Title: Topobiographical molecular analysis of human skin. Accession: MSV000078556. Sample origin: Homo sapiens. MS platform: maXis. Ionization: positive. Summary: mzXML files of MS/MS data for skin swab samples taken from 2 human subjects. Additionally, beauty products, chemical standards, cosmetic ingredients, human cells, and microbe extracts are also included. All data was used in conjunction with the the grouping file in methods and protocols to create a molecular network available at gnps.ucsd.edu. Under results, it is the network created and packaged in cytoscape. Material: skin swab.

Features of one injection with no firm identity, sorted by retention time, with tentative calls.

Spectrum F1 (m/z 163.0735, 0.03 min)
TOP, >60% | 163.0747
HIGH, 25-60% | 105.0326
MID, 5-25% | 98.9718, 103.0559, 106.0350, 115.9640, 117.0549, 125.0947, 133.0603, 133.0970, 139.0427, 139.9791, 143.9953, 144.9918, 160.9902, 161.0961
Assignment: Composition C10H11O2+; not identified further. This scan alone may not settle the call.

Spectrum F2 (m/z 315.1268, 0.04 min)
TOP, >60% | 149.0593 [C9H9O2+ (piece *CCOC(=O)c1ccccc1)]
MID, 5-25% | 105.0334 [C7H5O+ benzoyl], 150.0606
LOW, <5% | 151.0604, 161.0608, 193.1120, 197.0188, 221.0358, 225.0412, 235.0946 [C13H15O4+], 249.0813, 254.9104, 260.0593, 277.1969, 299.8731, 313.1090
Assignment: [M+H]+ of C18H18O5, probably Diethylene glycol dibenzoate, O=C(OCCOCCOC(=O)c1ccccc1)c1ccccc1. Confidence 0.86.
Ranked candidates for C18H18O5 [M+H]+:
Diethylene glycol dibenzoate, O=C(OCCOCCOC(=O)c1ccccc1)c1ccccc1 0.86
none of these 0.14

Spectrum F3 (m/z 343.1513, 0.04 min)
TOP, >60% | 163.0740 [C10H11O2+]
HIGH, 25-60% | 105.0327 [C7H5O+]
MID, 5-25% | 164.0779, 200.9140
LOW, <5% | 95.0478 [C6H7O+], 106.0380, 135.0422, 137.0248, 221.1127, 225.1158, 234.8782, 243.1212, 251.1187, 270.0312, 282.1442, 324.3997
Assignment: Likely Di(propylene glycol) dibenzoate, CC(COCC(C)OC(=O)c1ccccc1)OC(=O)c1ccccc1 or a close isomer (C20H22O5, [M+H]+). Likely class: Benzene and substituted derivatives. Confidence 0.82.
Ranked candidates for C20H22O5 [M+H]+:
Di(propylene glycol) dibenzoate, CC(COCC(C)OC(=O)c1ccccc1)OC(=O)c1ccccc1 0.30
2-(2-benzoyloxypropoxy)propyl benzoate, CC(COC(=O)c1ccccc1)OCC(C)OC(=O)c1ccccc1 0.11
3-(3-benzoyloxypropoxy)propyl benzoate, O=C(OCCCOCCCOC(=O)c1ccccc1)c1ccccc1 0.10
2-(1-benzoyloxypropan-2-yloxy)propyl benzoate, CC(COC(=O)c1ccccc1)OC(C)COC(=O)c1ccccc1 0.09
none of these 0.40

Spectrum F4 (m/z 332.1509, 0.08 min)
TOP, >60% | 149.0593 [C9H9O2+]
MID, 5-25% | 105.0328 [C7H5O+], 150.0623
LOW, <5% | 240.9961, 242.0281, 315.1130, 316.1213
Assignment: [M+NH4]+ of C18H18O5; best candidate, uncertain: Diethylene glycol dibenzoate, O=C(OCCOCCOC(=O)c1ccccc1)c1ccccc1. Likely class: Benzene and substituted derivatives. Confidence 0.52.
Ranked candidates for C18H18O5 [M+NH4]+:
Diethylene glycol dibenzoate, O=C(OCCOCCOC(=O)c1ccccc1)c1ccccc1 0.52
none of these 0.48

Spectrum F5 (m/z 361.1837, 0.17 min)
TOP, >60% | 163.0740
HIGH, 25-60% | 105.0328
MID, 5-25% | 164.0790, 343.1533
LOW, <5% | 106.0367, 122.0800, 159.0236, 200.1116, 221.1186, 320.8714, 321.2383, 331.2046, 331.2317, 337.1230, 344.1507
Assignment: [M+NH4]+ of C20H22O5; best candidate, uncertain: Di(propylene glycol) dibenzoate, CC(COCC(C)OC(=O)c1ccccc1)OC(=O)c1ccccc1. Likely class: Benzene and substituted derivatives. The selected precursor is its M+1 isotope peak. Confidence 0.57.

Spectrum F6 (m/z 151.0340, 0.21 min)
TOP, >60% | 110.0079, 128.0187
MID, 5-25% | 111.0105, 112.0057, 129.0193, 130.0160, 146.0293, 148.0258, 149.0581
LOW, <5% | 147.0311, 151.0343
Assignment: Probably not a sample metabolite as such: magnesium adduct ion, MgC5H7N2O2+. Confidence 0.56.

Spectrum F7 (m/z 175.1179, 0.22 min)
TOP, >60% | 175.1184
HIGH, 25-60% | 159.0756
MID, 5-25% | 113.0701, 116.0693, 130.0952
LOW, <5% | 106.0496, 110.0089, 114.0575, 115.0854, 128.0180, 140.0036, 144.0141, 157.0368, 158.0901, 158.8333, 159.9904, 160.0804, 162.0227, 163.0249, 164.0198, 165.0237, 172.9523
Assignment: Best ion formula, uncertain: C6H15N4O2+. This scan alone may not settle the call.

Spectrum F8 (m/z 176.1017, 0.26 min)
TOP, >60% | 159.0758 [C6H11N2O3+]
HIGH, 25-60% | 176.1031 [C6H14N3O3+ (precursor)]
MID, 5-25% | 113.0701 [C5H9N2O+], 116.0703 [C5H10NO2+ (piece *CCCC(N)C(=O)O)], 160.0773
LOW, <5% | 115.0876 [C5H11N2O+], 130.0969
Assignment: [M+H]+ of C6H13N3O3, probably Citrulline, NC(=O)NCCCC(N)C(=O)O. Likely class: Carboxylic acids and derivatives. Confidence 0.89.
Ranked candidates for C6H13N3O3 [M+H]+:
Citrulline, NC(=O)NCCCC(N)C(=O)O 0.89
none of these 0.11

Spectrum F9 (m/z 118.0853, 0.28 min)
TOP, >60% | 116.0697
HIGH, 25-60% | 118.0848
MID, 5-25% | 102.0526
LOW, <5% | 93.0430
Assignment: Composition C5H12NO2+; not identified further.

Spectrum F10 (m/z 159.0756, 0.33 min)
TOP, >60% | 159.0760 [C6H11N2O3+ (precursor)]
HIGH, 25-60% | 113.0709 [C5H9N2O+]
MID, 5-25% | 97.0667, 102.0554 [C4H8NO2+], 110.0700, 111.0719, 114.0532 [C5H8NO2+], 114.0757, 115.0561, 115.0862 [C5H11N2O+], 116.1034, 121.9858, 127.0683, 128.0226, 130.0529, 141.0661 [C6H9N2O2+], 142.0506 [C6H8NO3+], 145.0136, 157.0345, 157.0800, 157.1380
LOW, <5% | 94.0524, 156.0718
Assignment: Best ion formula, uncertain: C6H11N2O3+. Confidence 0.82.

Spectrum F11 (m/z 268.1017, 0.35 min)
TOP, >60% | 136.0614 [C5H6N5+], 268.1022 [C10H14N5O4+ (precursor)]
HIGH, 25-60% | 139.0494 [C6H7N2O2+]
MID, 5-25% | 121.0394 [C6H5N2O+]
LOW, <5% | 95.0635, 110.0715 [C5H8N3+], 119.0345, 122.0399, 130.0955, 137.0603, 140.0492, 145.0016, 156.0760, 248.1140, 249.0979
Assignment: Likely Adenosine, Nc1ncnc2c1ncn2C1OC(CO)C(O)C1O or a close isomer (C10H13N5O4, [M+H]+). Confidence 0.72.
Ranked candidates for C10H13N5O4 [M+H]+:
Adenosine, Nc1ncnc2c1ncn2C1OC(CO)C(O)C1O 0.47
none of these 0.53

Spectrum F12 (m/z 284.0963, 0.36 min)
TOP, >60% | 152.0560 [C5H6N5O+]
MID, 5-25% | 106.0502 [C3H8NO3+], 110.0701 [C5H8N3+], 130.0525, 135.0296, 139.1135, 153.0347, 153.0590, 155.0328, 156.0760 [C6H10N3O2+], 192.0528, 270.1031, 284.0994 [C10H14N5O5+ (precursor)]
LOW, <5% | 98.0603 [C5H8NO+], 119.9631, 124.9904, 131.0523, 133.1041, 136.0413, 136.0771, 137.0576, 154.0910, 156.9796, 201.0524, 222.0808, 237.0683, 249.1381, 273.0029
Assignment: Best ion formula, uncertain: C10H14N5O5+. Confidence 0.57.

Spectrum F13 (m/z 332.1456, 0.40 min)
TOP, >60% | 149.0589 [C9H9O2+]
HIGH, 25-60% | 105.0330 [C7H5O+]
MID, 5-25% | 108.0517, 132.0784 [C9H10N+], 132.1004 [C6H14NO2+], 150.0629, 151.0678, 203.0518, 285.2765, 315.1193 [C18H19O5+]
LOW, <5% | 104.9822 [C2HO5+], 148.0627, 150.9603, 166.9780, 167.1189, 168.1000 [C9H14NO2+], 197.0759, 200.0864, 202.9963, 204.0628 [C11H10NO3+], 204.0827, 206.1156, 208.0582 [C10H10NO4+], 209.0689, 285.0269, 296.1289 [C18H18NO3+], 297.1561, 303.3047
Assignment: Best ion formula, uncertain: C18H22NO5+. This scan alone may not settle the call. Confidence 0.68.

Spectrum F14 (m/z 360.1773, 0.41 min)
TOP, >60% | 163.0745 [C10H11O2+]
HIGH, 25-60% | 105.0332 [C7H5O+]
MID, 5-25% | 106.0371, 132.1005 [C6H14NO2+], 164.0770, 182.0802 [C9H12NO3+], 227.1649, 231.0980 [C14H15O3+], 343.1528 [C20H23O5+]
LOW, <5% | 104.0148, 136.0839, 141.1066, 145.9631, 148.9882, 161.0508, 183.0869, 201.0771, 204.0486, 205.0694, 214.1037 [C10H16NO4+], 228.1267, 229.9712, 236.0650, 247.0960 [C14H15O4+], 273.0814, 288.6804, 348.0482, 358.1775
Assignment: Best ion formula, uncertain: C20H26NO5+. Confidence 0.59.

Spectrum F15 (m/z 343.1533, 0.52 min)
TOP, >60% | 163.0741 [C10H11O2+]
HIGH, 25-60% | 105.0329 [C7H5O+]
MID, 5-25% | 120.0793, 121.0830, 164.0776, 166.0854, 254.0699, 340.7029
LOW, <5% | 106.0347, 123.0396, 126.0571, 134.1657, 165.0873, 167.0897, 181.0747, 191.0729, 203.0529, 207.0413, 231.0456, 233.0869, 240.2406, 243.0840, 248.0344, 257.0734, 281.0632, 303.0938, 324.7077, 326.1279
Assignment: [M+H]+ of C20H22O5; a weak lead is Di(propylene glycol) dibenzoate, CC(COCC(C)OC(=O)c1ccccc1)OC(=O)c1ccccc1 or something close to it. This scan alone may not settle the call. Confidence 0.69.
Ranked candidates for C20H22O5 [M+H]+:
Di(propylene glycol) dibenzoate, CC(COCC(C)OC(=O)c1ccccc1)OC(=O)c1ccccc1 0.31
2-(2-benzoyloxypropoxy)propyl benzoate, CC(COC(=O)c1ccccc1)OCC(C)OC(=O)c1ccccc1 0.06
3-(3-benzoyloxypropoxy)propyl benzoate, O=C(OCCCOCCCOC(=O)c1ccccc1)c1ccccc1 0.06
none of these 0.57

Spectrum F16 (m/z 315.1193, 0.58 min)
TOP, >60% | 149.0590 [C9H9O2+ (piece *CCOC(=O)c1ccccc1)]
MID, 5-25% | 105.0321 [C7H5O+ benzoyl], 150.0614, 173.0170, 177.0939, 244.0088, 250.0646, 265.0851 [C17H13O3+], 271.0026
LOW, <5% | 106.0360, 107.0333 [C3H7O4+], 125.0592 [C7H9O2+], 132.8885, 133.1109, 144.9608, 151.0386 [C8H7O3+], 160.0809, 168.9698, 187.1389, 197.1585, 209.0776 [C11H13O4+ (piece *OCCOCCOC(=O)c1ccccc1)], 221.0538, 269.0098, 277.2060, 279.0406, 281.2168, 299.1292, 313.3169
Assignment: [M+H]+ of C18H18O5, probably Diethylene glycol dibenzoate, O=C(OCCOCCOC(=O)c1ccccc1)c1ccccc1. This scan alone may not settle the call. Confidence 0.75.
Ranked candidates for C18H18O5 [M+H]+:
Diethylene glycol dibenzoate, O=C(OCCOCCOC(=O)c1ccccc1)c1ccccc1 0.75
none of these 0.25

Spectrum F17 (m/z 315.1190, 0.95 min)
TOP, >60% | 149.0595 [C9H9O2+ (piece *CCOC(=O)c1ccccc1)]
HIGH, 25-60% | 105.0323 [C7H5O+ benzoyl]
MID, 5-25% | 119.0871, 147.8354, 150.0616, 158.1074, 181.0802, 187.0573 [C8H11O5+], 221.1158, 226.0326
LOW, <5% | 137.0575 [C8H9O2+ (piece *COC(=O)c1ccccc1)], 157.0868, 177.0893 [C11H13O2+], 197.1291, 206.0700, 209.8718, 211.0832, 247.0649, 249.0407, 265.0139, 281.1434, 295.0625, 299.0751
Assignment: [M+H]+ of C18H18O5, probably Diethylene glycol dibenzoate, O=C(OCCOCCOC(=O)c1ccccc1)c1ccccc1. This scan alone may not settle the call. Confidence 0.72.
Ranked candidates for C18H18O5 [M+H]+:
Diethylene glycol dibenzoate, O=C(OCCOCCOC(=O)c1ccccc1)c1ccccc1 0.72
none of these 0.28

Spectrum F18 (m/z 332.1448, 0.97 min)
TOP, >60% | 149.0584 [C9H9O2+]
HIGH, 25-60% | 105.0339 [C7H5O+]
MID, 5-25% | 104.9964, 106.0330, 150.0596, 157.0812, 175.0448, 200.1003, 246.0749 [C13H12NO4+]
LOW, <5% | 142.0645, 149.0900, 151.0677, 169.0534, 171.0602, 185.0801 [C9H13O4+], 191.1745, 197.0131, 217.0341, 226.9659, 283.0732, 287.0814, 289.1093, 308.2380
Assignment: [M+NH4]+ of C18H18O5; a weak lead is Diethylene glycol dibenzoate, O=C(OCCOCCOC(=O)c1ccccc1)c1ccccc1 or something close to it. Confidence 0.53.
Ranked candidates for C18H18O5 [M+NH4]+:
Diethylene glycol dibenzoate, O=C(OCCOCCOC(=O)c1ccccc1)c1ccccc1 0.44
none of these 0.56

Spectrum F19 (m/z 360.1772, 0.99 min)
TOP, >60% | 163.0741 [C10H11O2+]
HIGH, 25-60% | 105.0317 [C7H5O+]
MID, 5-25% | 164.0765, 199.0920, 203.0500, 229.9590, 307.1012
LOW, <5% | 106.0359, 157.0889, 162.9959, 203.0727, 207.0670, 225.0722, 263.0398, 274.8978, 290.9241, 291.0360, 296.1902, 315.0997, 331.2207, 341.0915, 342.0652, 343.1029
Assignment: Best ion formula, uncertain: C20H26NO5+. This scan alone may not settle the call. Confidence 0.69.
